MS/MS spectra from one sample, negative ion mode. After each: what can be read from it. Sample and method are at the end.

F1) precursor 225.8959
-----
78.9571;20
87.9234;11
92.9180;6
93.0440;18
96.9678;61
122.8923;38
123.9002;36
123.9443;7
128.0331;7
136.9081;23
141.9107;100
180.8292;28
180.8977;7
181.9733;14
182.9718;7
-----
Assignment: Reads as inorganic or metal-containing ion. Confidence 0.80. Elutes at 132 s. Collision energy 30.

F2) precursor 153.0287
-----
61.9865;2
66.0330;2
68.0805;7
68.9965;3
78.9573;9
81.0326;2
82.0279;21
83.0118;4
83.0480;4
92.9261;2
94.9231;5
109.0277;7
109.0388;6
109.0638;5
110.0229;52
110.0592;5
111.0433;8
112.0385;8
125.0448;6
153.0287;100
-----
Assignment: Neutral losses: HNCO to 110.0229, CO2 to 109.0388. Elutes at 117 s. Collision energy 30.

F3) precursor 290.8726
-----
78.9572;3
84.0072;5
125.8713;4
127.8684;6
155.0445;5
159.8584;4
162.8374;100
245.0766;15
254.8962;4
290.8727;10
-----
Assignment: Reads as inorganic or metal-containing ion. Confidence 0.80. The spectrum may be mixed. Elutes at 112 s. Collision energy 30.

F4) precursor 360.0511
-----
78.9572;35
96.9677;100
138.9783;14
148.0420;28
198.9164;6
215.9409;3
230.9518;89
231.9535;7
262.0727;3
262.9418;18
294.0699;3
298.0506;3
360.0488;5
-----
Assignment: Reads as inorganic or metal-containing ion. Confidence 0.80. Elutes at 112 s. Collision energy 30.

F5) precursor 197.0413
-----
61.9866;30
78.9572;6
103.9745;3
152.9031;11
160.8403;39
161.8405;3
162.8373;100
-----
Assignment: Reads as inorganic or metal-containing ion. Confidence 0.65. The spectrum may be mixed. Elutes at 101 s. Collision energy 30.

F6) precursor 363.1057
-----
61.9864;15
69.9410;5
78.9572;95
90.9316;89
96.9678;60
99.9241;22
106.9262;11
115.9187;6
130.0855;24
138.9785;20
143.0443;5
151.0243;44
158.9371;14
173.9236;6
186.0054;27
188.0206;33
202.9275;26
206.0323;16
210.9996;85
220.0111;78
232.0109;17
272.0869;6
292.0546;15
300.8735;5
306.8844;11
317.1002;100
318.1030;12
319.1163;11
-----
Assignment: Neutral losses: CO2 to 319.1163, CH2O2 to 317.1002. Elutes at 191 s. Collision energy 30.

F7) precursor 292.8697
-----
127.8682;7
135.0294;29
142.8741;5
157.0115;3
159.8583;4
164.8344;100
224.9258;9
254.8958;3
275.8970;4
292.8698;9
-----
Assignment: Reads as inorganic or metal-containing ion. Confidence 0.80. Elutes at 150 s. Collision energy 30.

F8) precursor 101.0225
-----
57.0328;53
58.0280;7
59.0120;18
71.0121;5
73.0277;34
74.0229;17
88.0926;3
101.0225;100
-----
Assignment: Neutral losses: CO to 73.0277, C2H2O to 59.0120, CO2 to 57.0328. Elutes at 116 s. Collision energy 30.

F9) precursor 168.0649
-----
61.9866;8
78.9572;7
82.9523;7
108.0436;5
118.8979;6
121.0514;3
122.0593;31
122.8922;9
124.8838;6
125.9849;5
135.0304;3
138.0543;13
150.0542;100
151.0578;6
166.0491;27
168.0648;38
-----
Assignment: Neutral losses: H2O to 150.0542, CH2O to 138.0543, CH2O2 to 122.0593. Elutes at 166 s. Collision energy 30.

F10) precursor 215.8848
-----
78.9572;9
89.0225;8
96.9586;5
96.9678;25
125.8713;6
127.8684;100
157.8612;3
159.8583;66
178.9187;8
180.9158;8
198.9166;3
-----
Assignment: Reads as inorganic or metal-containing ion. Confidence 0.80. Elutes at 90 s. Collision energy 30.

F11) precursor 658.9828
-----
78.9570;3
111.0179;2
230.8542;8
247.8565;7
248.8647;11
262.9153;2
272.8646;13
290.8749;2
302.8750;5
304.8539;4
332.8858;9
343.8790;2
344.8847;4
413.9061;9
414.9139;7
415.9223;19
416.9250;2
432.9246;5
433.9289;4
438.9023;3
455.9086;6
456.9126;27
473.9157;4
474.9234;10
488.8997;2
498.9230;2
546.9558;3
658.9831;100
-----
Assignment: Reads as inorganic or metal-containing ion. Confidence 0.80. Elutes at 169 s. Collision energy 30.

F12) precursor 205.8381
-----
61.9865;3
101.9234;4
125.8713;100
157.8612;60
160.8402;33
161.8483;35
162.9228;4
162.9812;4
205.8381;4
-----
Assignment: Reads as inorganic or metal-containing ion. Confidence 0.80. Elutes at 164 s. Collision energy 30.

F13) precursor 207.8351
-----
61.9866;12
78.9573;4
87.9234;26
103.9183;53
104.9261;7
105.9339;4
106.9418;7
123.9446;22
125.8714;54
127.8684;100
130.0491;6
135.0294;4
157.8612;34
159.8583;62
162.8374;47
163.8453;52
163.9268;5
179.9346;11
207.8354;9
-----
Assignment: Reads as inorganic or metal-containing ion. Confidence 0.80. The spectrum may be mixed. Elutes at 135 s. Collision energy 30.

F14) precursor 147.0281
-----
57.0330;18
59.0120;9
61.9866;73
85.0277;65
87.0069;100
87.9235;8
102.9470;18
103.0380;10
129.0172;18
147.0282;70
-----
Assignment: Neutral losses: H2O to 129.0172, CO2 to 103.0380, C2H4O2 to 87.0069. Elutes at 194 s. Collision energy 30.

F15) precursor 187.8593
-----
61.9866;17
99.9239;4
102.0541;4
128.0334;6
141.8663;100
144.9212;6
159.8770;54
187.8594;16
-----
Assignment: Reads as inorganic or metal-containing ion. Confidence 0.80. Elutes at 175 s. Collision energy 30.

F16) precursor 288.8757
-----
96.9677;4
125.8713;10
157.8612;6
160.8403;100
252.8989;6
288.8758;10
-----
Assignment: Reads as inorganic or metal-containing ion. Confidence 0.80. Elutes at 117 s. Collision energy 30.

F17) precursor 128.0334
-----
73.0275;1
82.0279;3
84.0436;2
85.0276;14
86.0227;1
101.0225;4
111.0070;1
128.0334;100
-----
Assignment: Neutral losses: HCN to 101.0225, HNCO to 85.0276, CO2 to 84.0436, CH2O2 to 82.0279. Elutes at 201 s. Collision energy 30.

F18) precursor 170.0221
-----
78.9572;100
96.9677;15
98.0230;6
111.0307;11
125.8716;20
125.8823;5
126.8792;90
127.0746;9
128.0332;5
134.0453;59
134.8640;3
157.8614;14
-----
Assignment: Ion formula probably C4H9ClNO4-. This ion alone may not settle the call. Much of the strong signal is not assigned to this ion. Elutes at 96 s. Collision energy 30.

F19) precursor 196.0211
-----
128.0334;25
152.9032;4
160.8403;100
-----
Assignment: Reads as inorganic or metal-containing ion. Confidence 0.80. The spectrum may be mixed. Elutes at 130 s. Collision energy 30.

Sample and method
Organism or sample type: Homo sapiens
Study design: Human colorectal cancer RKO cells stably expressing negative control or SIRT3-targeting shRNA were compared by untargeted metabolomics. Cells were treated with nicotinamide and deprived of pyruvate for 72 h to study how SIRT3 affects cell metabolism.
Method: negative mode, HSS T3 reversed phase
Genotype: SIRT3 knockdown (shSIRT3)
Strain: RKO
Treatment: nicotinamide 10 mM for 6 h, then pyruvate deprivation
Material: colorectal cancer cells
Time: 72 h pyruvate deprivation
Dataset: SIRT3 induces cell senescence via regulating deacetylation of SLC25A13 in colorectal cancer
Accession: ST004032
